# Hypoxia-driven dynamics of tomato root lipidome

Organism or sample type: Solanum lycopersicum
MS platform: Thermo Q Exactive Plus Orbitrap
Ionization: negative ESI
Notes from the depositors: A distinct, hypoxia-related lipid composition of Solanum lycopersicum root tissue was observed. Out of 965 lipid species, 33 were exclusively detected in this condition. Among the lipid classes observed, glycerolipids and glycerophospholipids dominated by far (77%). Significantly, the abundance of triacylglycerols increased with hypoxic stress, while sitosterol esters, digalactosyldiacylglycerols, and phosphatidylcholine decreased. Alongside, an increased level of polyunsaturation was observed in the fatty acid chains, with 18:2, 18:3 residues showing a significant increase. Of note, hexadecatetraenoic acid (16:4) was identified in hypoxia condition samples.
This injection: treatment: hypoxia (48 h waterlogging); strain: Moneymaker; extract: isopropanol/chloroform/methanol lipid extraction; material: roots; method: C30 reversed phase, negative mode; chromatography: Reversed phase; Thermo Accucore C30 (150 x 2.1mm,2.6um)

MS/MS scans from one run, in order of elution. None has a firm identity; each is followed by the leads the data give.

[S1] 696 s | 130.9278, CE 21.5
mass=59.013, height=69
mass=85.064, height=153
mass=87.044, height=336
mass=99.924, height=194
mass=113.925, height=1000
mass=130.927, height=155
Likely inorganic or metal-containing ion. The spectrum may be mixed.

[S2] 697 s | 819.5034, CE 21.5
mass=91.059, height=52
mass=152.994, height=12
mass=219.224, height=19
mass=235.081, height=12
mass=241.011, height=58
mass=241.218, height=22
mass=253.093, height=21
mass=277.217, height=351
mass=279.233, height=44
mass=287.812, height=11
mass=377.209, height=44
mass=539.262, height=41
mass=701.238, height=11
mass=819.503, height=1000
A weak lead: PI 33:2, C42H77O13P, [M-H]-.
Annotated peaks: 241.218 = C15H29O2-; 253.093 = C9H17O8-; 277.217 = C18H29O2-; 279.233 = C18H31O2-; 539.262 = C24H44O11P-; 819.503 = precursor

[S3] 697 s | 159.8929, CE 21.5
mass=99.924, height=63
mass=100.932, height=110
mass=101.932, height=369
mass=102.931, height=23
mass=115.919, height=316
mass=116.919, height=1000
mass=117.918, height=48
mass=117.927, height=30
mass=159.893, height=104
Likely inorganic or metal-containing ion. The spectrum may be mixed.

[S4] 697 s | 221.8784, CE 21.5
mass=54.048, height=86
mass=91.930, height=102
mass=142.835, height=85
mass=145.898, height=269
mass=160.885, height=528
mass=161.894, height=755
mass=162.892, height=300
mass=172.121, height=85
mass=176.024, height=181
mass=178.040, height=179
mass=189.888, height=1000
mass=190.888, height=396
Likely inorganic or metal-containing ion.

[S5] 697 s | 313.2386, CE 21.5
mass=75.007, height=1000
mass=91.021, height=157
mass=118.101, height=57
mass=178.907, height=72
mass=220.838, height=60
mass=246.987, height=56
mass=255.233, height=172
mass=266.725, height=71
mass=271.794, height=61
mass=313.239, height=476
Ion C18H33O4-, likely [M-H]- of C18H34O4; structure open. Much of the strong signal is not assigned to this ion.

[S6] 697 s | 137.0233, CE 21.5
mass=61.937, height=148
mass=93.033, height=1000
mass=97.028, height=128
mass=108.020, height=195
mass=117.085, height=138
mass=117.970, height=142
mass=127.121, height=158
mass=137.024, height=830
Neutral losses: CO2 to 93.033.

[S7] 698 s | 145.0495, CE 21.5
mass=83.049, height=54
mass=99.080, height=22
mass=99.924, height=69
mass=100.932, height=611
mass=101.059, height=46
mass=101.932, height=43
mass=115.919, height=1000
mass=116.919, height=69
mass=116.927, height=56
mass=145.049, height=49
Likely inorganic or metal-containing ion. The spectrum may be mixed.

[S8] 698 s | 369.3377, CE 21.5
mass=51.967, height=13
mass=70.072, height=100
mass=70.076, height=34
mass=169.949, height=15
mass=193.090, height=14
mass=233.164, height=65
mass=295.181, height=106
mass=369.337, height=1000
Composition C23H45O3-; not identified further. A better scan would help confirm this. The spectrum may be mixed.
